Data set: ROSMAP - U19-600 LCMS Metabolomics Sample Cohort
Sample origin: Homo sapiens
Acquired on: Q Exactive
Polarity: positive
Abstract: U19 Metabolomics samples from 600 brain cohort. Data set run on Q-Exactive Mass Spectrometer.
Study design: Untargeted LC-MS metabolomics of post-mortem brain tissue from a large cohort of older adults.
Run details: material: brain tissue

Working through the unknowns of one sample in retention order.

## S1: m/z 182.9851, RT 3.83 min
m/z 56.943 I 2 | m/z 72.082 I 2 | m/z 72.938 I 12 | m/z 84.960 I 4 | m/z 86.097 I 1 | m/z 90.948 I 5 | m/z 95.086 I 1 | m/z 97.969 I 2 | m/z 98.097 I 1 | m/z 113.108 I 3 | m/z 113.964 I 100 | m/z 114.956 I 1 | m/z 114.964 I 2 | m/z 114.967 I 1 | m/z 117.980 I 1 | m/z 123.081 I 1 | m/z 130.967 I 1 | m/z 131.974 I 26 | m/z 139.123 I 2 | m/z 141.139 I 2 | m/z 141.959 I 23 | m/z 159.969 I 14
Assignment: Reads as inorganic or metal-containing ion. (p = 0.80)

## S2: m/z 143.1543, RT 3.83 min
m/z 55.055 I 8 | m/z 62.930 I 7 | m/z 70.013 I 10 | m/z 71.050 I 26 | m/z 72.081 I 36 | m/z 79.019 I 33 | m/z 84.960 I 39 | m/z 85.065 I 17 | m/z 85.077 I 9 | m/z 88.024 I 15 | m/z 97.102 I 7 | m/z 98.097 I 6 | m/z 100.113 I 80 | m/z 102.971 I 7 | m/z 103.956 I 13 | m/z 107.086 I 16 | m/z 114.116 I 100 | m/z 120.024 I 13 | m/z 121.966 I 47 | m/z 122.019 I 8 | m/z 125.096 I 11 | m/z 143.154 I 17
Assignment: Ion C8H19N2+, likely [M+H]+ of C8H18N2; structure open. Much of the strong signal is not assigned to this ion.

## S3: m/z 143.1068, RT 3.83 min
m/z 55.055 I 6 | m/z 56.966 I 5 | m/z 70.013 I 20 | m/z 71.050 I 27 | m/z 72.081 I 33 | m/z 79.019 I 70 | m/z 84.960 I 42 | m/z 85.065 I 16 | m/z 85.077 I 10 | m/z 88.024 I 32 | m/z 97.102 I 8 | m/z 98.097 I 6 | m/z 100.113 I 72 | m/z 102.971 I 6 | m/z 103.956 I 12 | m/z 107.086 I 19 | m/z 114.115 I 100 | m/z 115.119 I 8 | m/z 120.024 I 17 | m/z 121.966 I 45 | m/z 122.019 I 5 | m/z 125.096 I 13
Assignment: Ion C8H15O2+, likely [M+H]+ of C8H14O2; structure open. Much of the strong signal is not assigned to this ion.

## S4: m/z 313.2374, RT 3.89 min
m/z 67.055 I 20 (C5H7+) | m/z 74.097 I 100 | m/z 75.100 I 16 | m/z 81.071 I 20 (C6H9+) | m/z 83.086 I 12 (C6H11+) | m/z 93.070 I 11 (C7H9+) | m/z 95.086 I 17 (C7H11+) | m/z 97.102 I 14 (C7H13+) | m/z 107.086 I 12 (C8H11+) | m/z 109.102 I 34 (C8H13+) | m/z 121.101 I 12 (C9H13+ (C9H20O4 lost)) | m/z 123.081 I 11 (C8H11O+ (C10H22O3 lost)) | m/z 125.096 I 11 (C8H13O+ (C10H20O3 lost)) | m/z 128.144 I 9 | m/z 135.117 I 11 (C10H15+ (C8H18O4 lost)) | m/z 137.096 I 11 (C9H13O+ (C9H20O3 lost)) | m/z 139.112 I 9 (C9H15O+ (C9H18O3 lost)) | m/z 149.060 I 15 (C9H9O2+ (C9H24O2 lost)) | m/z 155.107 I 17 (C9H15O2+ (C9H18O2 lost)) | m/z 173.117 I 15 (C9H17O3+ (C9H16O lost)) | m/z 277.216 I 17 | m/z 295.226 I 11
Assignment: Ion C18H33O4+, likely [M+H]+ of C18H32O4; structure open. (p = 0.79)

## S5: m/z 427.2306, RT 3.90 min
m/z 59.050 I 33 (C3H7O+) | m/z 71.050 I 12 (C4H7O+) | m/z 85.065 I 10 (C5H9O+) | m/z 95.086 I 14 (C7H11+) | m/z 97.065 I 10 (C6H9O+) | m/z 99.044 I 11 (C5H7O2+) | m/z 107.086 I 11 (C8H11+) | m/z 109.102 I 16 (C8H13+) | m/z 111.081 I 12 (C7H11O+) | m/z 123.081 I 10 (C8H11O+) | m/z 125.096 I 13 (C8H13O+) | m/z 127.075 I 12 (C7H11O2+) | m/z 127.112 I 15 (C8H15O+) | m/z 137.097 I 10 (C9H13O+) | m/z 143.107 I 13 (C8H15O2+) | m/z 151.112 I 12 (C10H15O+) | m/z 155.107 I 15 (C9H15O2+) | m/z 163.075 I 11 (C10H11O2+) | m/z 209.117 I 12 (C12H17O3+) | m/z 211.133 I 11 (C12H19O3+) | m/z 270.749 I 10 | m/z 427.231 I 100 (C20H36NaO8+ (precursor))
Assignment: Ion C20H36NaO8+, likely [M+Na]+ of C20H36O8; structure open. A better scan would help confirm this. (p = 0.86)

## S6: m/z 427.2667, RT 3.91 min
m/z 59.050 I 18 (C3H7O+) | m/z 74.097 I 8 | m/z 90.977 I 6 | m/z 91.888 I 11 | m/z 95.086 I 7 (C7H11+) | m/z 99.045 I 12 (C5H7O2+) | m/z 107.086 I 7 (C8H11+) | m/z 109.102 I 7 (C8H13+) | m/z 111.081 I 8 (C7H11O+) | m/z 121.102 I 7 (C9H13+) | m/z 123.081 I 11 (C8H11O+) | m/z 125.096 I 14 (C8H13O+) | m/z 127.075 I 9 (C7H11O2+) | m/z 127.112 I 10 (C8H15O+) | m/z 135.081 I 7 (C9H11O+) | m/z 149.096 I 10 (C10H13O+) | m/z 165.091 I 8 (C10H13O2+) | m/z 183.102 I 7 (C10H15O3+) | m/z 205.122 I 6 (C13H17O2+) | m/z 207.138 I 6 (C13H19O2+) | m/z 375.253 I 7 | m/z 427.266 I 100 (C21H40NaO7+ (precursor))
Assignment: Ion C21H40NaO7+, likely [M+Na]+ of C21H40O7; structure open. This ion alone may not settle the call. (p = 0.87)

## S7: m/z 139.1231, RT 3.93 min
m/z 56.966 I 22 | m/z 70.066 I 8 (C4H8N+ (C4H7N lost)) | m/z 70.943 I 2 | m/z 72.082 I 2 (C4H10N+ (C4H5N lost)) | m/z 72.938 I 5 | m/z 74.097 I 24 (C4H12N+ (C4H3N lost)) | m/z 81.071 I 3 (C6H9+ (C2H6N2 lost)) | m/z 95.086 I 4 (C7H11+ (CH4N2 lost)) | m/z 96.081 I 3 (C6H10N+ (C2H5N lost)) | m/z 97.065 I 6 | m/z 97.076 I 5 (C5H9N2+ (C3H6 lost)) | m/z 98.097 I 11 (C6H12N+ (C2H3N lost)) | m/z 98.962 I 2 | m/z 111.092 I 5 (C6H11N2+ (C2H4 lost)) | m/z 111.969 I 8 | m/z 113.964 I 11 | m/z 116.972 I 6 | m/z 121.101 I 2 | m/z 124.112 I 2 | m/z 125.108 I 3 (C7H13N2+ (CH2 lost)) | m/z 131.975 I 2 | m/z 139.123 I 100 (C8H15N2+ (precursor))
Assignment: Tentative composition C8H15N2+. The call may need more than this one scan. (p = 0.73)

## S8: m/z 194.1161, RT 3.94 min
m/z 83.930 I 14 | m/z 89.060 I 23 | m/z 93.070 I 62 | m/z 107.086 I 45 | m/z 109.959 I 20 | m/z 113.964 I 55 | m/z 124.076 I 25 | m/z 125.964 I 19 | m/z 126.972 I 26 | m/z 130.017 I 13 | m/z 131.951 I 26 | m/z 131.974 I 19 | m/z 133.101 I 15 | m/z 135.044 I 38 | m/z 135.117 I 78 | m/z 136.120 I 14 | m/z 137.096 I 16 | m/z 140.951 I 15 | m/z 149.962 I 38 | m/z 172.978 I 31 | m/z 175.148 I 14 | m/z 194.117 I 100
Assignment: Reads as inorganic or metal-containing ion. A better scan would help confirm this. (p = 0.71)

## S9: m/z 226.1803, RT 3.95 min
m/z 67.055 I 13 (C5H7+ (C8H17NO2 lost)) | m/z 71.050 I 16 (C4H7O+ (C9H17NO lost)) | m/z 81.071 I 47 (C6H9+ (C7H15NO2 lost)) | m/z 83.086 I 21 (C6H11+ (C7H13NO2 lost)) | m/z 84.960 I 18 | m/z 90.977 I 100 | m/z 93.070 I 17 (C7H9+ (C6H15NO2 lost)) | m/z 95.086 I 53 (C7H11+ (C6H13NO2 lost)) | m/z 97.102 I 18 (C7H13+ (C6H11NO2 lost)) | m/z 99.044 I 18 (C5H7O2+ (C8H17N lost)) | m/z 107.086 I 24 (C8H11+ (C5H13NO2 lost)) | m/z 109.102 I 45 (C8H13+ (C5H11NO2 lost)) | m/z 121.101 I 24 (C9H13+ (C4H11NO2 lost)) | m/z 123.081 I 22 (C8H11O+ (C5H13NO lost)) | m/z 131.086 I 15 (C10H11+ (C3H13NO2 lost)) | m/z 143.997 I 11 | m/z 149.060 I 24 | m/z 161.970 I 12 | m/z 162.007 I 18 | m/z 163.940 I 13 | m/z 173.133 I 21 (C13H17+ (2 H2O + NH3 lost)) | m/z 209.154 I 21 (C13H21O2+ (NH3 lost))
Assignment: Composition C13H24NO2+; not identified further. (p = 0.96)

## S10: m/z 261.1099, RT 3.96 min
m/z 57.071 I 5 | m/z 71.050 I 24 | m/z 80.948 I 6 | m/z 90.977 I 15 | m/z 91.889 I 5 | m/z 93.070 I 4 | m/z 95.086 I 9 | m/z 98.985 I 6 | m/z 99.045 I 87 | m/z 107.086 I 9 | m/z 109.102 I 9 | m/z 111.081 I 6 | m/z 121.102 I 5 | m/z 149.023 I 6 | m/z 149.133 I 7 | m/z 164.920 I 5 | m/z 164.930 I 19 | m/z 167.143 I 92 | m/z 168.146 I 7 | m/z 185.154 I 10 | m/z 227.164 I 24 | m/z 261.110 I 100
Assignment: Composition C13H18NaO4+; not identified further. This ion alone may not settle the call.

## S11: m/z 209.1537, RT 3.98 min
m/z 71.050 I 9 (C4H7O+ (C9H14O lost)) | m/z 81.071 I 6 (C6H9+ (C7H12O2 lost)) | m/z 84.960 I 8 | m/z 93.070 I 9 (C7H9+ (C6H12O2 lost)) | m/z 95.050 I 5 (C6H7O+ (C7H14O lost)) | m/z 95.086 I 6 (C7H11+ (C6H10O2 lost)) | m/z 99.045 I 22 (C5H7O2+ (C8H14 lost)) | m/z 105.034 I 53 (C7H5O+ (C6H16O lost)) | m/z 105.070 I 6 (C8H9+ (C5H12O2 lost)) | m/z 107.086 I 7 (C8H11+ (C5H10O2 lost)) | m/z 109.065 I 5 (C7H9O+ (C6H12O lost)) | m/z 109.101 I 7 (C8H13+ (C5H8O2 lost)) | m/z 119.086 I 7 (C9H11+ (C4H10O2 lost)) | m/z 121.102 I 5 (C9H13+ (C4H8O2 lost)) | m/z 123.081 I 32 (C8H11O+ (C5H10O lost)) | m/z 133.101 I 14 (C10H13+ (C3H8O2 lost)) | m/z 135.081 I 6 (C9H11O+ (C4H10O lost)) | m/z 146.030 I 10 | m/z 149.060 I 100 | m/z 151.112 I 22 (C10H15O+ (C3H6O lost)) | m/z 153.091 I 7 (C9H13O2+ (C4H8 lost)) | m/z 209.153 I 6 (C13H21O2+ (precursor))
Assignment: Ion C13H21O2+, likely [M+H]+ of C13H20O2; structure open. (p = 0.84).
Possible structures for C13H20O2 [M+H]+ (probability): CC(=O)C=CC12OC1(C)CCCC2(C)C: 12% | CC1=CC(=O)CC(C)(C)C1C=CC(C)O: 6% | not listed: 82%

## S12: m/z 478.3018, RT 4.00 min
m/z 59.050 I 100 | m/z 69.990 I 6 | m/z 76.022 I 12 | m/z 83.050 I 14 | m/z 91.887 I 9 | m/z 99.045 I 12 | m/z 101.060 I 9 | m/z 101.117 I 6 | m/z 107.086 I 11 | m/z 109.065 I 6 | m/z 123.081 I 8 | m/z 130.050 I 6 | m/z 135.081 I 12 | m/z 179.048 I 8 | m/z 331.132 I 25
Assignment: By mass alone: 135.081 C9H11O+, 130.050 C5H8NO3+, 123.081 C8H11O+, 109.065 C7H9O+, 107.086 C8H11+, 101.060 C5H9O2+, 99.045 C5H7O2+, 83.050 C5H7O+.

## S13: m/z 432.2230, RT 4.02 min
m/z 55.055 I 17 (C4H7+) | m/z 67.055 I 8 (C5H7+) | m/z 79.055 I 5 (C6H7+) | m/z 81.071 I 8 (C6H9+) | m/z 83.086 I 15 (C6H11+) | m/z 93.070 I 6 (C7H9+) | m/z 97.102 I 54 (C7H13+) | m/z 107.086 I 12 (C8H11+) | m/z 109.102 I 8 (C8H13+) | m/z 125.096 I 80 (C8H13O+) | m/z 126.100 I 5 | m/z 133.101 I 4 (C10H13+) | m/z 135.081 I 7 (C9H11O+) | m/z 153.091 I 10 (C9H13O2+) | m/z 171.102 I 18 (C9H15O3+) | m/z 189.112 I 49 (C9H17O4+) | m/z 227.128 I 100 (C12H19O4+) | m/z 228.131 I 10 | m/z 235.133 I 14 (C14H19O3+ (C6H15NO6 lost)) | m/z 245.138 I 35 (C12H21O5+ (C8H13NO4 lost)) | m/z 397.222 I 9 | m/z 415.232 I 26
Assignment: Ion C20H34NO9+, likely [M+NH4]+ of C20H30O9; structure open. A better scan would help confirm this. (p = 0.91)

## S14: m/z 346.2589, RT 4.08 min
m/z 81.034 I 20 (C5H5O+) | m/z 81.071 I 20 (C6H9+) | m/z 83.086 I 29 (C6H11+) | m/z 93.070 I 16 (C7H9+) | m/z 95.050 I 14 (C6H7O+) | m/z 95.086 I 14 (C7H11+) | m/z 97.102 I 20 (C7H13+) | m/z 99.081 I 16 (C6H11O+) | m/z 109.102 I 14 (C8H13+) | m/z 121.102 I 15 (C9H13+) | m/z 125.096 I 21 (C8H13O+) | m/z 155.107 I 15 (C9H15O2+ (C9H21NO3 lost)) | m/z 163.112 I 23 (C11H15O+ (C7H21NO4 lost)) | m/z 189.112 I 15 (C9H17O4+ (C9H19NO lost)) | m/z 193.122 I 49 | m/z 195.138 I 16 | m/z 211.133 I 100 | m/z 212.136 I 17 | m/z 293.211 I 90 (C18H29O3+ (2 H2O + NH3 lost)) | m/z 294.215 I 22 | m/z 295.227 I 41 | m/z 311.223 I 20 (C18H31O4+ (H2O + NH3 lost))
Assignment: Ion C18H36NO5+, likely [M+NH4]+ of C18H32O5; structure open. (p = 0.97)

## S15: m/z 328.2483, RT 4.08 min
m/z 67.055 I 23 (C5H7+) | m/z 81.034 I 24 (C5H5O+) | m/z 81.071 I 21 (C6H9+) | m/z 83.086 I 35 (C6H11+) | m/z 95.050 I 22 (C6H7O+) | m/z 95.086 I 21 (C7H11+) | m/z 97.102 I 31 (C7H13+) | m/z 107.086 I 23 (C8H11+) | m/z 109.101 I 20 (C8H13+) | m/z 125.096 I 33 (C8H13O+) | m/z 127.112 I 17 (C8H15O+) | m/z 139.112 I 20 (C9H15O+ (C9H19NO3 lost)) | m/z 145.101 I 17 (C11H13+ (C7H21NO4 lost)) | m/z 149.096 I 18 (C10H13O+ (C8H21NO3 lost)) | m/z 155.107 I 32 (C9H15O2+ (C9H19NO2 lost)) | m/z 157.122 I 19 (C9H17O2+ (C9H17NO2 lost)) | m/z 163.112 I 27 (C11H15O+ (C7H19NO3 lost)) | m/z 193.122 I 45 | m/z 211.133 I 61 (C12H19O3+ (C6H15NO lost)) | m/z 275.201 I 26 (C18H27O2+ (2 H2O + NH3 lost)) | m/z 293.211 I 100 (C18H29O3+ (H2O + NH3 lost)) | m/z 294.215 I 18
Assignment: Tentative composition C18H34NO4+. (p = 0.84).
Possible structures for C18H33NO4 [M+H]+ (probability): Curvularide E, CCC1CC(C)C(C(C)(O)C=CC(=O)NC(CO)C(C)CC)O1: 13% | not listed: 87%

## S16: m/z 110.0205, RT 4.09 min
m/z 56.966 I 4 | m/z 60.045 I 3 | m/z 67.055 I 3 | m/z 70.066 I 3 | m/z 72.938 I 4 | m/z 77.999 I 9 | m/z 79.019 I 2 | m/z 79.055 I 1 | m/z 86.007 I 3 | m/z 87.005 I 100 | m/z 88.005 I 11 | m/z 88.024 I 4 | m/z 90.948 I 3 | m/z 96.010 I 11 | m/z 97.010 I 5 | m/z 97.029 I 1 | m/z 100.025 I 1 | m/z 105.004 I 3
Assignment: Reads as magnesium adduct ion (MgC2H4N3O+). A better scan would help confirm this. (p = 0.89)

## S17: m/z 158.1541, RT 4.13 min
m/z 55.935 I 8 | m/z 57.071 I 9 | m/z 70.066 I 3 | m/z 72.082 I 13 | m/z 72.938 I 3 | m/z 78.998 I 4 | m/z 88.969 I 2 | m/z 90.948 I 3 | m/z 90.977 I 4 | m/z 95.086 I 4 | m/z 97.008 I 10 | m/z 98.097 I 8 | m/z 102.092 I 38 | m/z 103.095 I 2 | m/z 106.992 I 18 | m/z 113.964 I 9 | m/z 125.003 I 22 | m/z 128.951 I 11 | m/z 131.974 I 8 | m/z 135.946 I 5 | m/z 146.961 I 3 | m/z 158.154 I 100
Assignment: Composition C9H20NO+; not identified further.

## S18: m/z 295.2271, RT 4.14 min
m/z 57.071 I 95 (C4H9+) | m/z 67.055 I 71 (C5H7+) | m/z 69.071 I 56 (C5H9+) | m/z 71.086 I 44 (C5H11+) | m/z 79.055 I 39 (C6H7+) | m/z 81.071 I 100 (C6H9+) | m/z 83.086 I 57 (C6H11+) | m/z 90.977 I 47 | m/z 93.070 I 65 (C7H9+) | m/z 95.086 I 85 (C7H11+) | m/z 107.086 I 64 (C8H11+ (C10H20O3 lost)) | m/z 109.101 I 60 (C8H13+ (C10H18O3 lost)) | m/z 111.081 I 50 (C7H11O+ (C11H20O2 lost)) | m/z 121.101 I 84 (C9H13+ (C9H18O3 lost)) | m/z 127.112 I 44 (C8H15O+ (C10H16O2 lost)) | m/z 133.101 I 37 (C10H13+ (C8H18O3 lost)) | m/z 135.117 I 64 (C10H15+ (C8H16O3 lost)) | m/z 149.133 I 52 (C11H17+ (C7H14O3 lost)) | m/z 233.227 I 40 (C17H29+ (CH2O3 lost)) | m/z 277.216 I 90 (C18H29O2+ (H2O lost)) | m/z 279.232 I 38 | m/z 295.227 I 46 (C18H31O3+ (precursor))
Assignment: Ion C18H31O3+, likely [M+H]+ of C18H30O3; structure open. (p = 0.81)

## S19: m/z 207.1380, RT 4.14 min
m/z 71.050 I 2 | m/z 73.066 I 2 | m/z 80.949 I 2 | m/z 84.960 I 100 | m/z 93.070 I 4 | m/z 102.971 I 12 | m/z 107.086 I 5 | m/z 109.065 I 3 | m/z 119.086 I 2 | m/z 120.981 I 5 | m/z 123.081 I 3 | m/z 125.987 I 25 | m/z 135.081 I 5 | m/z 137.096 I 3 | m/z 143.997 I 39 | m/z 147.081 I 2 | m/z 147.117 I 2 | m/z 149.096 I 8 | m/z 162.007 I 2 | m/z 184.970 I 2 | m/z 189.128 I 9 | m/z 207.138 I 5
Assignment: Tentative composition C13H19O2+. A better scan would help confirm this. Much of the strong signal is not assigned to this ion.

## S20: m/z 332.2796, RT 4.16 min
m/z 57.071 I 36 (C4H9+) | m/z 67.055 I 38 (C5H7+) | m/z 69.071 I 28 (C5H9+) | m/z 71.086 I 38 (C5H11+) | m/z 81.071 I 64 (C6H9+) | m/z 83.086 I 32 (C6H11+) | m/z 85.102 I 23 (C6H13+) | m/z 93.070 I 41 (C7H9+) | m/z 95.086 I 100 (C7H11+) | m/z 107.086 I 23 (C8H11+) | m/z 109.102 I 55 (C8H13+) | m/z 111.081 I 22 (C7H11O+) | m/z 121.101 I 45 (C9H13+) | m/z 125.096 I 30 (C8H13O+) | m/z 149.060 I 22 | m/z 155.107 I 22 (C9H15O2+ (C9H23NO2 lost)) | m/z 158.118 I 42 (C8H16NO2+ (C10H22O2 lost)) | m/z 175.097 I 34 (C8H15O4+ (C10H23N lost)) | m/z 243.211 I 24 (C18H27+ (H11NO4 lost)) | m/z 261.221 I 46 (C18H29O+ (H9NO3 lost)) | m/z 279.232 I 49 (C18H31O2+ (2 H2O + NH3 lost)) | m/z 296.259 I 32 (C18H34NO2+ (2 H2O lost))
Assignment: Tentative composition C18H38NO4+. (p = 0.84)

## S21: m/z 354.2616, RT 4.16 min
m/z 62.027 I 1 | m/z 69.034 I 2 (C4H5O+) | m/z 83.050 I 2 (C5H7O+) | m/z 85.065 I 1 (C5H9O+) | m/z 91.887 I 3 | m/z 93.070 I 2 (C7H9+) | m/z 95.050 I 3 (C6H7O+) | m/z 107.086 I 2 (C8H11+) | m/z 109.101 I 2 (C8H13+) | m/z 111.081 I 2 (C7H11O+) | m/z 114.861 I 1 | m/z 119.086 I 2 (C9H11+) | m/z 121.101 I 2 (C9H13+) | m/z 127.075 I 2 (C7H11O2+) | m/z 133.101 I 2 (C10H13+) | m/z 145.101 I 2 (C11H13+) | m/z 167.107 I 2 (C10H15O2+ (C8H22NNaO2 lost)) | m/z 171.117 I 2 (C13H15+ (C5H22NNaO4 lost)) | m/z 200.164 I 2 (C11H22NO2+ (C7H15NaO2 lost)) | m/z 308.901 I 7 | m/z 345.412 I 2 | m/z 354.262 I 100 (C18H37NNaO4+ (precursor))
Assignment: Composition C18H37NNaO4+; not identified further. This ion alone may not settle the call. (p = 0.93)

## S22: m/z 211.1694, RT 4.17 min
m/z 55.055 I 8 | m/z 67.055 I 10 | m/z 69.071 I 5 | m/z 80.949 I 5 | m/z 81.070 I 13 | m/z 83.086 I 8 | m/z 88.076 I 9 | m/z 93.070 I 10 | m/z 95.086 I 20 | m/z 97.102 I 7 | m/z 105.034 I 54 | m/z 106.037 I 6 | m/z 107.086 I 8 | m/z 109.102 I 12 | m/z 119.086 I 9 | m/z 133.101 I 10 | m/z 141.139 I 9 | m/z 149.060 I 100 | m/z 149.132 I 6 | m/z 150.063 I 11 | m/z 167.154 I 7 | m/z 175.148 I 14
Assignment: Composition C13H23O2+; not identified further.
